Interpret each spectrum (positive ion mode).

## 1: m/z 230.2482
strong (>30%): 230.2473 [C14H32NO+ (precursor)]
medium (5-30%): 212.2368 [C14H30N+ (loss of H2O)]
weak (<5%): 213.2402
ID: Ion C14H32NO+, likely [M+H]+ of C14H31NO; structure open. tR 389 s.

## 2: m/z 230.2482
strong (>30%): 230.2473 [C14H32NO+ (precursor)]
medium (5-30%): 212.2368 [C14H30N+ (loss of H2O)]
weak (<5%): 213.2402
ID: Ion C14H32NO+, likely [M+H]+ of C14H31NO; structure open. tR 390 s.

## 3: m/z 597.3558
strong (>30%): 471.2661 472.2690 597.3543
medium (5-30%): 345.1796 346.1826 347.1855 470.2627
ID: Ion C33H47N4O6+, likely [M+H]+ of C33H46N4O6; structure open. What was isolated is the M+2 isotope of that ion. tR 391 s.

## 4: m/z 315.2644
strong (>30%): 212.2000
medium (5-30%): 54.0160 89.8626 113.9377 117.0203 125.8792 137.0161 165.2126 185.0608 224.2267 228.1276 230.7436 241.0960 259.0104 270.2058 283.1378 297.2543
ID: Ion formula probably C17H35N2O3+. tR 392 s.

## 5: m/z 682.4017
strong (>30%): 163.0750 [C10H11O2+]
medium (5-30%): 89.0593 [C4H9O2+] 133.0855 [C6H13O3+]
weak (<5%): 91.0535
ID: Ion formula probably C32H60NO14+. This scan alone may not settle the call. tR 392 s.

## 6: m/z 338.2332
strong (>30%): 118.0857 [C5H12NO2+] 338.2318 [C19H32NO4+ (precursor)]
ID: Ion C19H32NO4+, likely [M+H]+ of C19H31NO4; structure open. Likely class: Prenol lipids. This scan alone may not settle the call. tR 394 s.
Structure candidates for C19H31NO4 [M+H]+, most likely first: C=C1CCCC2(C)CC3OC(=O)C(CNC(C)(CO)CO)C3CC12: 12% | C=C1CCCC2(C)CC3OC(=O)C(CN(CCO)CCO)C3CC12 (in silico): 11% | something else: 77%

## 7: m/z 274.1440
strong (>30%): 189.0541 [C11H9O3+ (loss of C5H11N)] 274.1432 [C16H20NO3+ (precursor)]
medium (5-30%): 86.0960 [C5H12N+ (loss of C11H8O3)] 152.1066 [C9H14NO+ (loss of C7H6O2)]
weak (<5%): 112.0752 [C6H10NO+ (loss of C10H10O2)] 123.0436 [C7H7O2+ (loss of C9H13NO)] 147.0437 161.0593 [C10H9O2+ (loss of C6H11NO)] 190.0574
ID: [M+H]+ of C16H19NO3; best candidate, uncertain: O=C(C=CC=Cc1ccc(O)c(O)c1)N1CCCCC1. tR 395 s.
Structure candidates for C16H19NO3 [M+H]+, most likely first: O=C(C=CC=Cc1ccc(O)c(O)c1)N1CCCCC1: 66% | something else: 34%

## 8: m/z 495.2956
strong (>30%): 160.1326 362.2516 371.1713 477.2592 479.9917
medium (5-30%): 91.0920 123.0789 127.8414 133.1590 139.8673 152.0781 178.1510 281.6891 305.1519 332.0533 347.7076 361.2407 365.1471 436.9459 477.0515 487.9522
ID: Ion formula probably C27H43O8+. This scan alone may not settle the call. tR 395 s.

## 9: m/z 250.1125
strong (>30%): 182.0492 [C6H8N5S+ from *Nc1nc(SC)nc2nc[nH]c12] 250.1117 [C11H16N5S+ (precursor)]
medium (5-30%): 183.0529 194.0492 [C7H8N5S+ from *CNc1nc(SC)nc2nc[nH]c12]
ID: [M+H]+ of C11H15N5S, probably N-(3-methylbut-2-enyl)-2-methylsulfanyl-7H-purin-6-amine, CSc1nc(NCC=C(C)C)c2[nH]cnc2n1. tR 401 s.
Structure candidates for C11H15N5S [M+H]+, most likely first: N-(3-methylbut-2-enyl)-2-methylsulfanyl-7H-purin-6-amine, CSc1nc(NCC=C(C)C)c2[nH]cnc2n1: 74% | something else: 26%

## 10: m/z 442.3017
strong (>30%): 143.1061 [C8H15O2+] 158.1171 [C8H16NO2+]
medium (5-30%): 115.0744 [C6H11O2+] 117.0542 [C5H9O3+] 131.0698 [C6H11O3+] 133.0854 [C6H13O3+] 144.1012 159.1011 [C8H15O3+] 299.1952 317.1501 318.1383 396.2277 431.9974
weak (<5%): 89.0592 95.0850 132.1019 156.0760
ID: Ion formula probably C20H44NO9+. This spectrum alone may not be enough to confirm it. tR 405 s.

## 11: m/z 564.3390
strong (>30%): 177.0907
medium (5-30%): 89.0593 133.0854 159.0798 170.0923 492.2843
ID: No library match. No formula scored well. Low-mass fragments fit 133.0854 C6H13O3+, 89.0593 C4H9O2+. tR 408 s.

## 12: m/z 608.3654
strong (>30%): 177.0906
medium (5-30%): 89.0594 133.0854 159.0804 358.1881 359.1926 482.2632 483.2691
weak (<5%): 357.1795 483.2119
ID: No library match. No formula scored well. Low-mass fragments fit 133.0854 C6H13O3+, 89.0594 C4H9O2+. tR 412 s.

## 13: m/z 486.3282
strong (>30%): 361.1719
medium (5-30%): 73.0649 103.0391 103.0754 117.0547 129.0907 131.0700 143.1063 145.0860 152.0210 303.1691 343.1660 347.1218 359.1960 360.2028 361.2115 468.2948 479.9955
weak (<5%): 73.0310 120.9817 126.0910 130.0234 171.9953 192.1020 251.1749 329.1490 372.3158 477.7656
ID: The ion is C22H48NO10+. This scan alone may not settle the call. tR 412 s.

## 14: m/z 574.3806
strong (>30%): 143.1061 [C8H15O2+]
medium (5-30%): 73.0645 [C4H9O+] 89.0594 [C4H9O2+] 98.0460 131.0696 [C6H11O3+] 133.0855 [C6H13O3+] 152.0205 171.0178 194.1171 [C11H16NO2+] 268.1158 322.0626 332.0761 354.1666 356.9118 449.1698 449.2241 473.0552 502.2760 545.6507
weak (<5%): 69.9538 122.8582
ID: Ion formula probably C26H56NO12+. tR 414 s.

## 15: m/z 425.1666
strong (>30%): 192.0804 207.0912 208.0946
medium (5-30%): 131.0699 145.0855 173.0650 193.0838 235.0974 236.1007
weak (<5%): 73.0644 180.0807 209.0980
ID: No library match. No formula scored well. Low-mass fragments fit 145.0855 C7H13O3+, 131.0699 C6H11O3+. tR 416 s.

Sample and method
Source given for the study: environmental samples
Mass spectrometer: LTQ Orbitrap Elite
Run details: method: LC-MS/MS positive mode, LTQ Orbitrap Elite; setting: river water (Tijuana River); extract: PPL solid-phase extraction; material: seawater or river water; latitude and longitude as deposited: 32.55 N, 117.08 W; site: Tijuana River
Study: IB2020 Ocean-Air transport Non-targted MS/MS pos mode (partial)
